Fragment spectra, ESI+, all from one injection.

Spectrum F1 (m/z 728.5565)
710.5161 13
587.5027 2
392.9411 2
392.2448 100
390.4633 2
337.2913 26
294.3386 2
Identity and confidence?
Best ion formula, uncertain: C41H79NO7P+. A better scan would help confirm this. It comes off at 21.9 min.

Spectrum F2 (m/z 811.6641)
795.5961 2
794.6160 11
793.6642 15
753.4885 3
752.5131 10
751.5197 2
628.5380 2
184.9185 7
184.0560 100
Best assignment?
Best ion formula, uncertain: C47H92N2O6P+. A better scan would help confirm this. Much of the strong signal is not assigned to this ion. It comes off at 21.9 min.

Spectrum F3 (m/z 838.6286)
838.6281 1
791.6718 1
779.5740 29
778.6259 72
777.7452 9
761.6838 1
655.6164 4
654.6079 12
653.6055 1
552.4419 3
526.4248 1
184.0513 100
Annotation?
Best ion formula, uncertain: C48H89NO8P+. A better scan would help confirm this. Estimated probability 0.70. It comes off at 22.0 min.
Peaks: 655.6164 C41H84O3P+ (loss of C7H5NO5); 778.6259 C47H87O6P+•; 838.6281 C48H89NO8P+ precursor

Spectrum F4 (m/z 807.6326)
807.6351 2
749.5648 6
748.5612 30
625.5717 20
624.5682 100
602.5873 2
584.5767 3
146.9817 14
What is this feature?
A weak lead: SM 40:2;O2, C45H89N2O6P, [M+Na]+. Estimated probability 0.50. It comes off at 22.1 min.
Peaks: 146.9817 C2H5NaO4P+; 748.5612 C42H80NNaO6P+ (loss of C3H9N); 807.6351 C45H89N2NaO6P+ precursor

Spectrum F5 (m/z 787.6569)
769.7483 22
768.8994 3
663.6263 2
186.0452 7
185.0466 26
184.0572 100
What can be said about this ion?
Best ion formula, uncertain: C45H90N2O6P+. The selected precursor is its M+2 isotope peak. It comes off at 22.2 min.

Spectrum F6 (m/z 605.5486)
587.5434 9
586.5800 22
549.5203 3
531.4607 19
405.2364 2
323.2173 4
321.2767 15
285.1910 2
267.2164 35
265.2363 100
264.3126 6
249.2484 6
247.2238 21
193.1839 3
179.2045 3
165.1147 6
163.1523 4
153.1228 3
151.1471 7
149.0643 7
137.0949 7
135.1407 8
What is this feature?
Ion formula C39H73O4+; adduct and structure open. A better scan would help confirm this. Much of the strong signal is not assigned to this ion. It comes off at 22.2 min.

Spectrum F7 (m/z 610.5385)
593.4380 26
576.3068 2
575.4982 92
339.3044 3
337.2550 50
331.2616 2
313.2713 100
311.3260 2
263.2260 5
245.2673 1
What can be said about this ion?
Ion formula C37H72NO5+; adduct and structure open. It comes off at 22.2 min.

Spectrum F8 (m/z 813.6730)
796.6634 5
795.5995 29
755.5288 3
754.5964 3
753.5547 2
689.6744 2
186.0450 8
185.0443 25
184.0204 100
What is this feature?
Best ion formula, uncertain: C47H92N2O6P+. The selected precursor is its M+2 isotope peak. It comes off at 22.2 min.

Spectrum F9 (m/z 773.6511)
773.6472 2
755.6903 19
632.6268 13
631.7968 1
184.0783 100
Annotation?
Ion formula C44H90N2O6P+; adduct and structure open. Much of the strong signal is not assigned to this ion. It comes off at 22.3 min.

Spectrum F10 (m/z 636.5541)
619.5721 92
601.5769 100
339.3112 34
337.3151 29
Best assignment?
Best ion formula, uncertain: C39H74NO5+. A better scan would help confirm this. Much of the strong signal is not assigned to this ion. It comes off at 22.3 min.

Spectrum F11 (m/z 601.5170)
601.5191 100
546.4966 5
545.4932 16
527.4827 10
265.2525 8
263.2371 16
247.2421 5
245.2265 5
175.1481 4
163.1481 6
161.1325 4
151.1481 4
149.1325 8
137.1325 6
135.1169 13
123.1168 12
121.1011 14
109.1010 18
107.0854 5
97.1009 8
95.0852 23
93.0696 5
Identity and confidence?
Best ion formula, uncertain: C39H69O4+. Estimated probability 0.85. It comes off at 22.3 min.
Peaks: 93.0696 C7H9+; 95.0852 C7H11+; 97.1009 C7H13+; 107.0854 C8H11+; 109.1010 C8H13+; 121.1011 C9H13+; 123.1168 C9H15+; 135.1169 C10H15+; 137.1325 C10H17+; 149.1325 C11H17+; 151.1481 C11H19+; 161.1325 C12H17+; 163.1481 C12H19+; 175.1481 C13H19+; 245.2265 C18H29+; 247.2421 C18H31+; 263.2371 C18H31O+; 265.2525 C18H33O+; 527.4827 C36H63O2+ (loss of C3H6O2); 545.4932 C36H65O3+ (loss of C3H4O); 601.5191 C39H69O4+ precursor

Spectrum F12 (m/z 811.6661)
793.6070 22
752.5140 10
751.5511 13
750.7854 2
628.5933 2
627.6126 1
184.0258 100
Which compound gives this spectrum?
Best ion formula, uncertain: C47H92N2O6P+. A better scan would help confirm this. It comes off at 22.3 min.

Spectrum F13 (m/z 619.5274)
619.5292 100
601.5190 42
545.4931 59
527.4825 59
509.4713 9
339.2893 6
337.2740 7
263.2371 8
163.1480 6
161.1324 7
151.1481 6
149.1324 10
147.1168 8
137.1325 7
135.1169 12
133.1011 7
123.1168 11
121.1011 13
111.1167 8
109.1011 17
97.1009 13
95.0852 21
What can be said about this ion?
Ion C39H71O5+, likely [M+H]+ of C39H70O5; structure open. Estimated probability 0.85. It comes off at 22.3 min.
Peaks: 95.0852 C7H11+; 97.1009 C7H13+; 109.1011 C8H13+; 111.1167 C8H15+; 121.1011 C9H13+; 123.1168 C9H15+; 133.1011 C10H13+; 135.1169 C10H15+; 137.1325 C10H17+; 147.1168 C11H15+; 149.1324 C11H17+; 151.1481 C11H19+; 161.1324 C12H17+; 163.1480 C12H19+; 263.2371 C18H31O+; 337.2740 C21H37O3+; 339.2893 C21H39O3+; 509.4713 C36H61O+ (loss of C3H10O4); 527.4825 C36H63O2+ (loss of C3H8O3); 545.4931 C36H65O3+ (loss of C3H6O2); 601.5190 C39H69O4+ (loss of H2O); 619.5292 C39H71O5+ precursor

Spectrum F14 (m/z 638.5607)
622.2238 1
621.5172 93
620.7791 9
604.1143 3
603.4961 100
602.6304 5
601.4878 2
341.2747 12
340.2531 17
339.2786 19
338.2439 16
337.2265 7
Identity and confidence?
Best ion formula, uncertain: C39H74NO5+. The selected precursor is its M+2 isotope peak. It comes off at 22.3 min.

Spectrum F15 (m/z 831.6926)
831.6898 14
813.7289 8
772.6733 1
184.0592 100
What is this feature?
Best ion formula, uncertain: C47H96N2O7P+. A better scan would help confirm this. It comes off at 22.4 min.

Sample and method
Species: Homo sapiens
Study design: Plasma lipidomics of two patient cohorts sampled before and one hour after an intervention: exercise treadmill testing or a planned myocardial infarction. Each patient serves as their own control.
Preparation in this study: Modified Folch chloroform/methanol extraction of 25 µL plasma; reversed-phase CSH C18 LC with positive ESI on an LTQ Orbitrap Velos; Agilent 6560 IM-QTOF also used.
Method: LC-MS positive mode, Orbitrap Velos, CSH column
Material: plasma
Extract: modified Folch chloroform/methanol
Data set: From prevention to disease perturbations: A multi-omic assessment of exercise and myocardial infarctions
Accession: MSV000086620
